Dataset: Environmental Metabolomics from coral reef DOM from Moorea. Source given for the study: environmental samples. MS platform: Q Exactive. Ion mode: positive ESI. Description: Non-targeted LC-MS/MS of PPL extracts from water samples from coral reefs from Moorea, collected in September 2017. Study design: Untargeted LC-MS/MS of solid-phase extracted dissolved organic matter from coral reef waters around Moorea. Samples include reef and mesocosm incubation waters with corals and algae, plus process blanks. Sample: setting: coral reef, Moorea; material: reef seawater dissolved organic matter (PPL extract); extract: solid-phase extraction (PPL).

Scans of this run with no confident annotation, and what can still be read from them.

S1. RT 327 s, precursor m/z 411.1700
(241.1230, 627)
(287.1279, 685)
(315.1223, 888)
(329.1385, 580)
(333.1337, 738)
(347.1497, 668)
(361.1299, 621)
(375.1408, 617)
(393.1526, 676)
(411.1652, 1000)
Reads as calcium adduct ion (CaC16H34NO6Cl+). (p = 0.74)

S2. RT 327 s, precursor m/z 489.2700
(80.0547, 108)
(87.0442, 132) = C4H7O2+
(89.0599, 883) = C4H9O2+
(102.0677, 114)
(117.0547, 1000) = C5H9O3+
(118.0581, 315)
(133.0860, 594) = C6H13O3+
(161.0811, 94) = C7H13O4+
(177.1124, 219) = C8H17O4+
(199.1257, 74)
Tentative composition C24H41O10+. This ion alone may not settle the call. (p = 0.75)

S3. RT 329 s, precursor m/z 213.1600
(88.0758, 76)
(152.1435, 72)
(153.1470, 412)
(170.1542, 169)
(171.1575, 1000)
The ion is C11H21N2O2+. A better scan would help confirm this. Some main peaks are unassigned, so the spectrum may be mixed.

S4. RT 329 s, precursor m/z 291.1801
(101.0599, 420) = C5H9O2+
(111.0442, 492) = C6H7O2+
(129.0548, 718) = C6H9O3+
(145.0499, 171) = C6H9O4+
(147.0655, 889) = C6H11O4+
(153.0550, 165) = C8H9O3+
(191.1433, 251) = C13H19O+
(195.1381, 147) = C12H19O2+
(219.1384, 281) = C14H19O2+
(237.1488, 1000) = C14H21O3+
C14H27O6+; most likely C14H26O6 as [M+H]+. No structure assigned. Likely class: Fatty Acyls. A better scan would help confirm this. (p = 0.89)

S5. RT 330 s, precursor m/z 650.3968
(87.0443, 1000) = C4H7O2+
(89.0599, 795) = C4H9O2+
(99.0442, 823) = C5H7O2+
(117.0548, 214) = C5H9O3+
(131.0705, 538) = C6H11O3+
(133.0861, 513) = C6H13O3+
(170.1542, 116) = C10H20NO+
(175.0970, 162) = C8H15O4+
(177.1125, 127) = C8H17O4+
(212.1761, 354)
[M+NH4]+ of C28H56O15; a weak lead is COC(=O)CCOCCOCCOCCOCCOCCOCCOCCOCCOCCOCCOCCOCCO or something close to it. (p = 0.51).
Structure candidates for C28H56O15 [M+NH4]+, most likely first: COC(=O)CCOCCOCCOCCOCCOCCOCCOCCOCCOCCOCCOCCOCCO (39%); CC(=O)OCCOCCOCCOCCOCCOCCOCCOCCOCCOCCOCCOCCOCCO (6%); something else (55%)

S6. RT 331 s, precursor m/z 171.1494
(83.0856, 126) = C6H11+
(89.0709, 796) = C3H9N2O+
(171.1490, 1000) = C9H19N2O+ (precursor)
C9H19N2O+; most likely C9H18N2O as [M+H]+. No structure assigned. (p = 0.93).
Structure candidates for C9H18N2O [M+H]+, most likely first: 2-amino-N-cyclohexylpropanamide, CC(N)C(=O)NC1CCCCC1 (8%); 2-(methylamino)-N-(1-methylcyclopentyl)acetamide, CNCC(=O)NC1(C)CCCC1 (4%); 1-Cyclohexyl-3-ethylurea, CCNC(=O)NC1CCCCC1 (4%); something else (84%)

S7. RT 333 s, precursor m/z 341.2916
(89.0711, 121) = C3H9N2O+
(101.0598, 214) = C5H9O2+
(102.0631, 112)
(117.0547, 257)
(118.0581, 136)
(171.1494, 1000) = C9H19N2O+
Tentative composition C18H37N4O2+. (p = 0.88)

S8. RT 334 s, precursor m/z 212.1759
(109.1013, 21)
(110.0966, 26)
(152.1435, 565) = C10H18N+
(170.1541, 1000) = C10H20NO+
(171.1492, 44) = C9H19N2O+
(180.1019, 37)
(212.1761, 613) = C11H22N3O+ (precursor)
C11H22N3O+; most likely C11H21N3O as [M+H]+. No structure assigned. (p = 0.81)

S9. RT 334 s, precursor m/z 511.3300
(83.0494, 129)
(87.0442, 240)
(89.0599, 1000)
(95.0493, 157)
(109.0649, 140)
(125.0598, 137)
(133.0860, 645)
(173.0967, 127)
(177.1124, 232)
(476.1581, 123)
Low-mass fragments fit 133.0860 C6H13O3+, 125.0598 C7H9O2+, 109.0649 C7H9O+, 95.0493 C6H7O+, 89.0599 C4H9O2+, 87.0442 C4H7O2+, 83.0494 C5H7O+. Commonly read as 133.0860 (polyethylene glycol unit), 89.0599 (polyethylene glycol unit), though other structures fit.

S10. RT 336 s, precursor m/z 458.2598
(87.0442, 429) = C4H7O2+
(99.0441, 797) = C5H7O2+
(117.0546, 1000) = C5H9O3+
(131.0703, 224) = C6H11O3+
(161.0809, 104) = C7H13O4+
(175.0966, 54) = C8H15O4+
(458.2599, 52) = C19H40NO11+ (precursor)
[M+NH4]+ of C19H36O11; a weak lead is COC(=O)CCOCCOCCOCCOCCOCCOCCOCC(=O)OC or something close to it. Likely class: Carboxylic acids and derivatives. (p = 0.51).
Structure candidates for C19H36O11 [M+NH4]+, most likely first: COC(=O)CCOCCOCCOCCOCCOCCOCCOCCC(=O)O (22%); COC(=O)CCOCCOCCOCCOCCOCCOCCOCC(=O)OC (14%); something else (64%)

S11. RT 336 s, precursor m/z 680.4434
(81.0701, 62) = C6H9+
(87.0442, 162) = C4H7O2+
(89.0599, 1000) = C4H9O2+
(99.0806, 228) = C6H11O+
(133.0860, 750) = C6H13O3+
(143.1068, 76) = C8H15O2+
(177.1123, 206) = C8H17O4+
(187.1331, 54) = C10H19O3+
(283.1749, 53) = C12H27O7+
(663.4170, 100) = C30H63O15+
[M+NH4]+ of C30H62O15; a weak lead is OCCOCCOCCOCCOCCOCCOCCCCOCCOCCOCCOCCOCCOCCOCCO or something close to it. Likely class: Organooxygen compounds. (p = 0.52).
Structure candidates for C30H62O15 [M+NH4]+, most likely first: CCOCCOCCOCCOCCOCCOCCOCCOCCOCCOCCOCCOCCOCCOCCO (30%); OCCOCCOCCOCCOCCOCCOCCCCOCCOCCOCCOCCOCCOCCOCCO (17%); something else (53%)

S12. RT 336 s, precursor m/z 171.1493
(83.0857, 115) = C6H11+
(89.0711, 722) = C3H9N2O+
(93.0701, 15)
(97.0649, 31) = C6H9O+
(135.1170, 26)
(153.1471, 31)
(171.1494, 1000) = C9H19N2O+ (precursor)
C9H19N2O+; most likely C9H18N2O as [M+H]+. No structure assigned. (p = 0.88).
Structure candidates for C9H18N2O [M+H]+, most likely first: 3-Cyclohexyl-1,1-dimethylurea, CN(C)C(=O)NC1CCCCC1 (14%); 1-Cyclohexyl-3-ethylurea, CCNC(=O)NC1CCCCC1 (5%); something else (81%)

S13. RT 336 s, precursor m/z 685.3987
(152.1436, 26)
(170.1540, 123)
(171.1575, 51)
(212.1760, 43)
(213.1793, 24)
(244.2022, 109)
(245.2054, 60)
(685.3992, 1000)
Tentative composition C30H62NaO15+. This ion alone may not settle the call.

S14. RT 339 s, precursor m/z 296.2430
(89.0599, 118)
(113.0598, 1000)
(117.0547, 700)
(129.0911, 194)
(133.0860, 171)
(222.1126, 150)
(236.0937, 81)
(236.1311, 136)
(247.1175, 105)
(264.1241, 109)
Low-mass fragments fit 89.0599 C4H9O2+.

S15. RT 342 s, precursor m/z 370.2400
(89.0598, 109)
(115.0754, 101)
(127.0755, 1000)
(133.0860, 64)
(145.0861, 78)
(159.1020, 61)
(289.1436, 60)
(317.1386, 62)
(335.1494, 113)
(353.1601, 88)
Low-mass fragments fit 159.1020 C8H15O3+, 145.0861 C7H13O3+, 133.0860 C6H13O3+, 127.0755 C7H11O2+, 115.0754 C6H11O2+, 89.0598 C4H9O2+.

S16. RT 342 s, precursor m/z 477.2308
(95.0491, 104) = C6H7O+
(107.0856, 103) = C8H11+
(109.0649, 95) = C7H9O+
(121.0648, 107) = C8H9O+
(163.0760, 93) = C10H11O2+
(209.2016, 97)
(399.1451, 111)
(445.1944, 119)
(459.1664, 118)
(477.2331, 1000) = C20H38NaO11+ (precursor)
C20H38NaO11+; most likely C20H38O11 as [M+Na]+. No structure assigned. This ion alone may not settle the call. (p = 0.87)

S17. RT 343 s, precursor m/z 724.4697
(81.0701, 83) = C6H9+
(87.0442, 187) = C4H7O2+
(89.0598, 1000) = C4H9O2+
(99.0805, 192) = C6H11O+
(133.0860, 733) = C6H13O3+
(143.1069, 95) = C8H15O2+
(177.1123, 190) = C8H17O4+
(187.1331, 62) = C10H19O3+
(226.1916, 49)
(707.4440, 63) = C32H67O16+
C32H70NO16+; most likely C32H66O16 as [M+NH4]+. No structure assigned. Likely class: Organooxygen compounds. (p = 0.80)

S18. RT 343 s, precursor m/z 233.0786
(105.0700, 47) = C8H9+
(111.0442, 76) = C6H7O2+
(115.0755, 57) = C6H11O2+
(119.0858, 57) = C9H11+
(123.0806, 160) = C8H11O+
(137.0962, 47) = C9H13O+
(151.0756, 385) = C9H11O2+
(161.0812, 57) = C7H13O4+
(183.1018, 71)
(233.0788, 1000) = C11H14NaO4+ (precursor)
Tentative composition C11H14NaO4+. (p = 0.50)

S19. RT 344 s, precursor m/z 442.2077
(329.1389, 545) = C19H21O5+
(343.1545, 456) = C20H23O5+
(347.1496, 626) = C19H23O6+
(361.1655, 617) = C20H25O6+
(375.1449, 576) = C20H23O7+
(389.1599, 767) = C21H25O7+
(393.1595, 415)
(407.1304, 466)
(407.1763, 1000)
(425.1915, 417)
C21H32NO9+; most likely C21H28O9 as [M+NH4]+. No structure assigned. (p = 0.96)

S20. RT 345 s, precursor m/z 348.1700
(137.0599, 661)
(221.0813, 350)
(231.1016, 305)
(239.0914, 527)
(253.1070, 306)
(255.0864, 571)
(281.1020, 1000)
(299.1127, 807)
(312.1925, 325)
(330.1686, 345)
Losses from the precursor: HCl to 312.1925. Low-mass fragments fit 137.0599 C8H9O2+.

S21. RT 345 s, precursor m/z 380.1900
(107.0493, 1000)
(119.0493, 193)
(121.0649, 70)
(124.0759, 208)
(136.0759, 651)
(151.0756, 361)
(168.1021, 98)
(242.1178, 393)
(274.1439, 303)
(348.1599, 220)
Low-mass fragments fit 168.1021 C9H14NO2+, 151.0756 C9H11O2+, 136.0759 C8H10NO+, 124.0759 C7H10NO+, 121.0649 C8H9O+, 107.0493 C7H7O+. Commonly read as 136.0759 (tyrosine immonium), though other structures fit. Candidate ion formulas, none certain: C20H30NO4S+ 0.23.

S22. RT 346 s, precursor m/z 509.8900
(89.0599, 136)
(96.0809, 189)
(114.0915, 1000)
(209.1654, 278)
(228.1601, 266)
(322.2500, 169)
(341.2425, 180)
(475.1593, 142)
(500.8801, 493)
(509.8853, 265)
Low-mass fragments fit 114.0915 C6H12NO+, 96.0809 C6H10N+, 89.0599 C4H9O2+.

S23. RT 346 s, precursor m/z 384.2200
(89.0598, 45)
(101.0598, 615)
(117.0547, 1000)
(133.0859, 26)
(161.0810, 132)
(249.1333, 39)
Low-mass fragments fit 161.0810 C7H13O4+, 117.0547 C5H9O3+, 101.0598 C5H9O2+. Candidate ion formulas, none certain: C20H34NO4S+ 0.33.

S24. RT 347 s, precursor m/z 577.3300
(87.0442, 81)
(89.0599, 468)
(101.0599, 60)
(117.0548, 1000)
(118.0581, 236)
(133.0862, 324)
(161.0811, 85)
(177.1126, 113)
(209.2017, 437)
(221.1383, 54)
Low-mass fragments fit 161.0811 C7H13O4+, 133.0862 C6H13O3+, 117.0548 C5H9O3+, 101.0599 C5H9O2+, 89.0599 C4H9O2+, 87.0442 C4H7O2+. Commonly read as 133.0862 (polyethylene glycol unit), 89.0599 (polyethylene glycol unit), though other structures fit.

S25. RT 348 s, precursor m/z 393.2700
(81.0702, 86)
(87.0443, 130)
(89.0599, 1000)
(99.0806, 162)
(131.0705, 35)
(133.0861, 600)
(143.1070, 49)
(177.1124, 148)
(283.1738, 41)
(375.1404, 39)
Low-mass fragments fit 133.0861 C6H13O3+, 99.0806 C6H11O+, 89.0599 C4H9O2+, 87.0443 C4H7O2+, 81.0702 C6H9+. Commonly read as 133.0861 (polyethylene glycol unit), 89.0599 (polyethylene glycol unit), though other structures fit.

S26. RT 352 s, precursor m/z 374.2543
(86.0966, 1000) = C5H12N+
(113.0598, 254) = C6H9O2+
(146.1177, 458) = C7H16NO2+
(374.2550, 386) = C19H36NO6+ (precursor)
C19H36NO6+; most likely C19H35NO6 as [M+H]+. No structure assigned. A better scan would help confirm this. (p = 0.85)

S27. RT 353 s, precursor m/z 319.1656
(89.0599, 203)
(122.0602, 106) = C7H8NO+
(136.0760, 634) = C8H10NO+
(150.0552, 185) = C8H8NO2+
(152.0709, 325) = C8H10NO2+
(164.0709, 1000) = C9H10NO2+
(184.0975, 66) = C9H14NO3+
(196.0972, 223) = C10H14NO3+
(287.1022, 64)
(287.1384, 148) = C16H19N2O3+
C17H23N2O4+; most likely C17H22N2O4 as [M+H]+. No structure assigned. (p = 0.89)

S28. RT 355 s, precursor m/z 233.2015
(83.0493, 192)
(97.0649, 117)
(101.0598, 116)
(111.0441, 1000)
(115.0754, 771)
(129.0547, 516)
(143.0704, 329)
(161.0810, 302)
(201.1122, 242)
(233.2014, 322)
No confident match or formula.

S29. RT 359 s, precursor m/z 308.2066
(83.0494, 38)
(99.0441, 34)
(101.0598, 164) = C5H9O2+
(111.0442, 311) = C6H7O2+
(129.0547, 229) = C6H9O3+
(147.0653, 108) = C6H11O4+
(159.0654, 99) = C7H11O4+
(183.1017, 49)
(201.1123, 1000)
(273.1697, 466) = C14H25O5+
The ion is C14H30NO6+. Likely class: Fatty Acyls. (p = 0.99)

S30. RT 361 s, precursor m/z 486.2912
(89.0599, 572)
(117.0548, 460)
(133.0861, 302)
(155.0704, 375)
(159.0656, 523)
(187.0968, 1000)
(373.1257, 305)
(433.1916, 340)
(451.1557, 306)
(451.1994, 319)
The ion is C21H44NO11+. A better scan would help confirm this. Some main peaks are unassigned, so the spectrum may be mixed.

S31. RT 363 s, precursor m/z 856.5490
(81.0701, 40)
(87.0443, 181) = C4H7O2+
(89.0599, 1000) = C4H9O2+
(99.0806, 129) = C6H11O+
(113.0962, 46) = C7H13O+
(131.0703, 56) = C6H11O3+
(133.0860, 776) = C6H13O3+
(143.1069, 44) = C8H15O2+
(177.1123, 194) = C8H17O4+
(221.1395, 30)
Tentative composition C38H82NO19+. Likely class: Organooxygen compounds. (p = 0.66).
Structure candidates for C38H78O19 [M+NH4]+, most likely first: CCC(CO)(COCCOCCOCCOCCOCCOCCOCCOCCO)COCCOCCOCCOCCOCCOCCOCCOCCO (in silico) (8%); OCCOCCOCCOCCOCCOCCOCCOCCOCCCCOCCOCCOCCOCCOCCOCCOCCOCCOCCO (4%); something else (88%)

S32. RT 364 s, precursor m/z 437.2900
(89.0599, 1000)
(109.0648, 260) = C7H9O+
(133.0861, 619)
(253.1223, 247)
(267.1381, 278)
(295.1330, 269)
(299.1281, 270)
(313.1436, 276)
(341.1393, 284)
(419.1699, 338)
Tentative composition C25H41O6+. (p = 0.88)

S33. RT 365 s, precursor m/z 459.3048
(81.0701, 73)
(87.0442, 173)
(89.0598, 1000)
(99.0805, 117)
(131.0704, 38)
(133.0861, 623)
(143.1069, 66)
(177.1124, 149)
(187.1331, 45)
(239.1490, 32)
Low-mass fragments fit 143.1069 C8H15O2+, 133.0861 C6H13O3+, 99.0805 C6H11O+, 89.0598 C4H9O2+, 87.0442 C4H7O2+, 81.0701 C6H9+. Commonly read as 133.0861 (polyethylene glycol unit), 89.0598 (polyethylene glycol unit), though other structures fit.

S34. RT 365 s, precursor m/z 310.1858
(101.0599, 246) = C5H9O2+
(115.0755, 1000) = C6H11O2+
(117.0547, 589) = C5H9O3+
(141.0911, 120) = C8H13O2+
(161.0811, 188) = C7H13O4+
(261.1341, 54) = C12H21O6+
(275.1278, 43)
(278.1394, 42)
(292.1566, 24)
(293.1365, 49)
C13H28NO7+; most likely C13H24O7 as [M+NH4]+. No structure assigned. (p = 0.78)
